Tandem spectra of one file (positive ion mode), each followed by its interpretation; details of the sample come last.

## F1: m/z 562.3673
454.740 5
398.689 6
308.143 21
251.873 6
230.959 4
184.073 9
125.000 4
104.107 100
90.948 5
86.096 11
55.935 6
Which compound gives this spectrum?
Fragments with one fitting formula: 104.107 C5H14NO+, 86.096 C5H12N+. Elutes at 8.5 min.

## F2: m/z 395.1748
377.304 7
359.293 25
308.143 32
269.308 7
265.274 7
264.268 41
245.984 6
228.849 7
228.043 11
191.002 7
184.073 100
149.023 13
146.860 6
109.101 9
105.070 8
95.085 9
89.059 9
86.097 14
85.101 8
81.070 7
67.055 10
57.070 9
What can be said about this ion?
Fragments with one fitting formula: 109.101 C8H13+, 105.070 C8H9+, 95.085 C7H11+, 89.059 C4H9O2+, 86.097 C5H12N+, 85.101 C6H13+, 81.070 C6H9+, 67.055 C5H7+, 57.070 C4H9+. Elutes at 8.6 min.

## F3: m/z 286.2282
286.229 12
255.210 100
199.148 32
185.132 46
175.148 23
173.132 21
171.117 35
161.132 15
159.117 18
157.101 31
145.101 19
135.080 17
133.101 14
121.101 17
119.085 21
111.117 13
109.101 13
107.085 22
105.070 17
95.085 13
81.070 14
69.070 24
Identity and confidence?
Fragments with one fitting formula: 173.132 C13H17+, 171.117 C13H15+, 161.132 C12H17+, 159.117 C12H15+, 157.101 C12H13+, 145.101 C11H13+, 133.101 C10H13+, 121.101 C9H13+, 119.085 C9H11+, 111.117 C8H15+, 109.101 C8H13+, 107.085 C8H11+, 105.070 C8H9+, 95.085 C7H11+, 81.070 C6H9+, 69.070 C5H9+. Elutes at 8.6 min.

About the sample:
Source: Homo sapiens
Mass spectrometer: Q Exactive
Run details: dose: dilution factor 1; method: Kinetex 1.3 um C18; material: serum (NIST SRM 1950); extract: 80% ethanol
Data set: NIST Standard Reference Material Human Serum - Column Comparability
